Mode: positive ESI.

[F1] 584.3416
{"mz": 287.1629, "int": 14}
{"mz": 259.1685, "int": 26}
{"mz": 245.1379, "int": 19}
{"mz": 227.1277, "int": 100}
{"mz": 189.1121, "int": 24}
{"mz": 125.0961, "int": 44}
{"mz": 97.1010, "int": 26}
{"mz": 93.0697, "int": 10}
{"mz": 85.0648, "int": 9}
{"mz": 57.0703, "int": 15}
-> Likely formula C30H46O10 ([M+NH4]+, ion C30H50NO10+). Eluted at 6.2 min.
Annotated peaks: 259.1685 C17H23O2+ | 245.1379 C12H21O5+ | 227.1277 C12H19O4+ | 189.1121 C9H17O4+ | 125.0961 C8H13O+ | 97.1010 C7H13+ | 93.0697 C7H9+ | 85.0648 C5H9O+ | 57.0703 C4H9+

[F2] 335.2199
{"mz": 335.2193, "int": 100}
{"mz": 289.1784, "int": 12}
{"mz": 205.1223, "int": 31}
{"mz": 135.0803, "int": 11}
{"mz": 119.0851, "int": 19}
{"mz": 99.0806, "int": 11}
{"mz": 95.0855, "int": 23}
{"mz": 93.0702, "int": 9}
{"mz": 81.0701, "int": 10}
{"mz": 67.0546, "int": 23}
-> Mass differences fit C2H6O to 289.1784. By mass alone: 135.0803 C9H11O+, 119.0851 C9H11+, 99.0806 C6H11O+, 95.0855 C7H11+, 93.0702 C7H9+, 81.0701 C6H9+, 67.0546 C5H7+. Candidate ion formulas, none certain: C20H31O4+ (score 0.34, explains 95%). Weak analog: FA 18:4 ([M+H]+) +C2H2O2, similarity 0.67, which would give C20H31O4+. Eluted at 6.2 min.

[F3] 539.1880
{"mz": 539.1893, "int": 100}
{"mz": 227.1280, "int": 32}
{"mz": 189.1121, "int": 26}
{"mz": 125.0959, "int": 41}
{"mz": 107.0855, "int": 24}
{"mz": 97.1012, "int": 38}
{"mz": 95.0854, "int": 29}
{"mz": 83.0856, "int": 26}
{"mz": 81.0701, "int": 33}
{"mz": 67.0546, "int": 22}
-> Likely formula C27H32O10 ([M+Na]+, ion C27H32NaO10+). Another ion of the same compound would help confirm this. Eluted at 6.2 min.
Annotated peaks: 539.1893 C27H32NaO10+ precursor | 227.1280 C12H19O4+ | 189.1121 C9H17O4+ | 125.0959 C8H13O+ | 107.0855 C8H11+ | 97.1012 C7H13+ | 95.0854 C7H11+ | 83.0856 C6H11+ | 81.0701 C6H9+ | 67.0546 C5H7+

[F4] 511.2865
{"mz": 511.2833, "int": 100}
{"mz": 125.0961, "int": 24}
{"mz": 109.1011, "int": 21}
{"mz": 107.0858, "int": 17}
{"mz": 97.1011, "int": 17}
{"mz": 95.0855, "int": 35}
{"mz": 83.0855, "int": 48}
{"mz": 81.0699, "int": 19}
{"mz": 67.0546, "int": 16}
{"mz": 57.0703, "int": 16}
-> By mass alone: 125.0961 C8H13O+, 109.1011 C8H13+, 107.0858 C8H11+, 97.1011 C7H13+, 95.0855 C7H11+, 83.0855 C6H11+, 81.0699 C6H9+, 67.0546 C5H7+, 57.0703 C4H9+. Candidate ion formulas, none certain: C31H43O4S+ (score 0.30, explains 96%); C22H43N2O11+ (score 0.10, explains 96%). Eluted at 6.2 min.

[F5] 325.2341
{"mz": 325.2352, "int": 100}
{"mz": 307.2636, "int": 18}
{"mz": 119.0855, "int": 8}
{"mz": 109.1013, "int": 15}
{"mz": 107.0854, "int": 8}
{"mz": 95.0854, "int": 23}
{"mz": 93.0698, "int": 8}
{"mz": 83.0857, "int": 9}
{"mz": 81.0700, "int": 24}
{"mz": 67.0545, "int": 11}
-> By mass alone: 119.0855 C9H11+, 109.1013 C8H13+, 107.0854 C8H11+, 95.0854 C7H11+, 93.0698 C7H9+, 83.0857 C6H11+, 81.0700 C6H9+, 67.0545 C5H7+. Eluted at 6.2 min.

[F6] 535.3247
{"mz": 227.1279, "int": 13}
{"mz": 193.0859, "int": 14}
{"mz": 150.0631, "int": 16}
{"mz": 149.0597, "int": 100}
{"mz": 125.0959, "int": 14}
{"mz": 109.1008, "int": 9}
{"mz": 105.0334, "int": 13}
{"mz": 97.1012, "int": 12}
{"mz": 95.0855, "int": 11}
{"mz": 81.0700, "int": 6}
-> Candidate ion formulas, none certain: C30H47O8+ (score 0.52, explains 94%). Assuming C30H47O8+: main product ions: 227.1279 C12H19O4+, 193.0859 C11H13O3+, 149.0597 C9H9O2+, 125.0959 C8H13O+, 109.1008 C8H13+, 105.0334 C7H5O+, 97.1012 C7H13+, 95.0855 C7H11+, 81.0700 C6H9+. Eluted at 6.3 min.

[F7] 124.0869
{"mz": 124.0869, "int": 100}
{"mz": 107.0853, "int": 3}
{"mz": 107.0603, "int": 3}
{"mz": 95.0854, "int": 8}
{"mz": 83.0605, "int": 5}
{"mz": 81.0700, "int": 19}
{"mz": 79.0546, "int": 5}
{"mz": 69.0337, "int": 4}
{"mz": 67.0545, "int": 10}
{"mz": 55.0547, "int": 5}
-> Likely formula C6H9N3 ([M+H]+, ion C6H10N3+). Eluted at 6.3 min.

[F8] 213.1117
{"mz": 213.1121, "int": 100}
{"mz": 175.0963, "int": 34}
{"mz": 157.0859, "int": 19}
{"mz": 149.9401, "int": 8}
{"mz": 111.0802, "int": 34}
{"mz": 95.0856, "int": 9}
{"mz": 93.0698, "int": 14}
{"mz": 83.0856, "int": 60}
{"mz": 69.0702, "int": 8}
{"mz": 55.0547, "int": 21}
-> Likely formula C11H16O4 ([M+H]+, ion C11H17O4+). Eluted at 6.3 min.
Annotated peaks: 213.1121 C11H17O4+ precursor | 175.0963 C8H15O4+ (C3H2 lost) | 157.0859 C8H13O3+ (C3H4O lost) | 111.0802 C7H11O+ | 95.0856 C7H11+ | 93.0698 C7H9+ | 83.0856 C6H11+ | 69.0702 C5H9+ | 55.0547 C4H7+
Candidates, with the chance of each: 8-oxo-8-prop-2-ynoxyoctanoic acid, C#CCOC(=O)CCCCCCC(=O)O as [M+H]+ (29%) | 8-(oxiran-2-ylmethoxy)-8-oxooctanoic acid, O=C(O)CCCCCCC(=O)OCC1CO1 as [M+H-H2O]+ (7%) | not listed (64%)

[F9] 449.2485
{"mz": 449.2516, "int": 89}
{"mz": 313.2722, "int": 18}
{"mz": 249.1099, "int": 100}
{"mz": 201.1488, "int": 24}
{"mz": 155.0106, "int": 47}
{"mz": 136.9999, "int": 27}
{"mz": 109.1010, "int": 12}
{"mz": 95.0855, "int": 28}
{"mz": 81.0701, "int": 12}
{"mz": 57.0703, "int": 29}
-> Tentative composition C23H38NaO7+. A better scan would help confirm this. Eluted at 6.3 min.
Annotated peaks: 449.2516 C23H38NaO7+ precursor | 249.1099 C12H18NaO4+ | 201.1488 C11H21O3+ | 109.1010 C8H13+ | 95.0855 C7H11+ | 81.0701 C6H9+ | 57.0703 C4H9+

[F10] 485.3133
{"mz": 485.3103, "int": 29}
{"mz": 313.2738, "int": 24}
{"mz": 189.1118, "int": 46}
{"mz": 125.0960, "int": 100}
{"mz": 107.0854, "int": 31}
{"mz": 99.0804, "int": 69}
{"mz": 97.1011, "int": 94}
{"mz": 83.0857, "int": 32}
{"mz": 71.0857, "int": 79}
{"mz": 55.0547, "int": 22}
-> By mass alone: 125.0960 C8H13O+, 107.0854 C8H11+, 99.0804 C6H11O+, 97.1011 C7H13+, 83.0857 C6H11+, 71.0857 C5H11+, 55.0547 C4H7+. Eluted at 6.4 min.

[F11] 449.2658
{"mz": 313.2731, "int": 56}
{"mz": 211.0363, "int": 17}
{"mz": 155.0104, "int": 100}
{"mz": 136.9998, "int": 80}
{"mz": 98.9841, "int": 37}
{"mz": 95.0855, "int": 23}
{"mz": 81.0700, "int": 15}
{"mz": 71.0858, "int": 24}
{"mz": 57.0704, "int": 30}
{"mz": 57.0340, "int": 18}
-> Candidate ion formulas, none certain: C22H42O7P+ (score 0.63, explains 91%). The first would be C22H41O7P as [M+H]+. Assuming C22H42O7P+: assigned ions: 313.2731 C19H37O3+, 211.0363 C6H12O6P+, 155.0104 C3H8O5P+, 136.9998 C3H6O4P+, 98.9841 H4O4P+, 95.0855 C7H11+, 81.0700 C6H9+, 71.0858 C5H11+, 57.0704 C4H9+, 57.0340 C3H5O+. Eluted at 6.4 min.

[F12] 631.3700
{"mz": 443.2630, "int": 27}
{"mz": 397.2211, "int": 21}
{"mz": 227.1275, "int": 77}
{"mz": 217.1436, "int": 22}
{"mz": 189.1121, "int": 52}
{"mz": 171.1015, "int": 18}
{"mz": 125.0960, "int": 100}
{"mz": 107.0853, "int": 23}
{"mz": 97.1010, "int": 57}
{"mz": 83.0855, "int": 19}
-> Likely formula C32H54O12 ([M+H]+, ion C32H55O12+). A better scan would help confirm this. Eluted at 6.4 min.
Annotated peaks: 443.2630 C23H39O8+ | 397.2211 C21H33O7+ | 227.1275 C12H19O4+ | 217.1436 C11H21O4+ | 189.1121 C9H17O4+ | 171.1015 C9H15O3+ | 125.0960 C8H13O+ | 107.0853 C8H11+ | 97.1010 C7H13+ | 83.0855 C6H11+

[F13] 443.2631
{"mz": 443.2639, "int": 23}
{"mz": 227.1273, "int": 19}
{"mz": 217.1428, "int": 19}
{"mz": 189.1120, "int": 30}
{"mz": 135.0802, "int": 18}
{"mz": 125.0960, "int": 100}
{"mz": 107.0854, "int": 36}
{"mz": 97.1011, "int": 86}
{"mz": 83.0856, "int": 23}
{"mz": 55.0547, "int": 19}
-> Tentative composition C23H39O8+. Eluted at 6.4 min.
Annotated peaks: 443.2639 C23H39O8+ precursor | 227.1273 C12H19O4+ | 217.1428 C11H21O4+ | 189.1120 C9H17O4+ | 135.0802 C9H11O+ | 125.0960 C8H13O+ | 107.0854 C8H11+ | 97.1011 C7H13+ | 83.0856 C6H11+ | 55.0547 C4H7+

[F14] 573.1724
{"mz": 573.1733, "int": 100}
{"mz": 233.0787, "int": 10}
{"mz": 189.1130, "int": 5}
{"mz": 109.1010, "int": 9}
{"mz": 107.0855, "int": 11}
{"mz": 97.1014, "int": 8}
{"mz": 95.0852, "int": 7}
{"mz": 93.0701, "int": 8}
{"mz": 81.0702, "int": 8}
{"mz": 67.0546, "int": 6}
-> Likely formula C30H30O10 ([M+Na]+, ion C30H30NaO10+). A better scan would help confirm this. Eluted at 6.5 min.
Annotated peaks: 573.1733 C30H30NaO10+ precursor | 233.0787 C11H14NaO4+ | 189.1130 C9H17O4+ | 109.1010 C8H13+ | 107.0855 C8H11+ | 97.1014 C7H13+ | 95.0852 C7H11+ | 93.0701 C7H9+ | 81.0702 C6H9+ | 67.0546 C5H7+
Candidates for C30H30O10 [M+Na]+, with the chance of each: O=C(OCCOCCOC(=O)c1ccccc1C(=O)OCCOCCOC(=O)c1ccccc1)c1ccccc1 (in silico) (16%) | not listed (84%)

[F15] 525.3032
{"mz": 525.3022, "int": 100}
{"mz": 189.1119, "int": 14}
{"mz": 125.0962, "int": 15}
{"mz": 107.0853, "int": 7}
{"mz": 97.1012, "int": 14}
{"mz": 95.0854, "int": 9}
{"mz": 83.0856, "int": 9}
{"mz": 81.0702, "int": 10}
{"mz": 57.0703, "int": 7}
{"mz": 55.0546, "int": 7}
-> Tentative composition C26H46NaO9+. Another ion of the same compound would help confirm this. Eluted at 6.5 min.
Annotated peaks: 525.3022 C26H46NaO9+ precursor | 189.1119 C9H17O4+ | 125.0962 C8H13O+ | 107.0853 C8H11+ | 97.1012 C7H13+ | 95.0854 C7H11+ | 83.0856 C6H11+ | 81.0702 C6H9+ | 57.0703 C4H9+ | 55.0546 C4H7+

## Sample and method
Organism or sample type: Homo sapiens
MS platform: Q Exactive
Preparation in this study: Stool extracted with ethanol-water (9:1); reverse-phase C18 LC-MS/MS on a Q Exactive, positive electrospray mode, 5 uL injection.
Treatment: baseline (normal sleep)
Extract: ethanol-water (9:1)
Time: visit 1
Method: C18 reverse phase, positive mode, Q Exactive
Material: stool
Title: ONR Primary - Stool
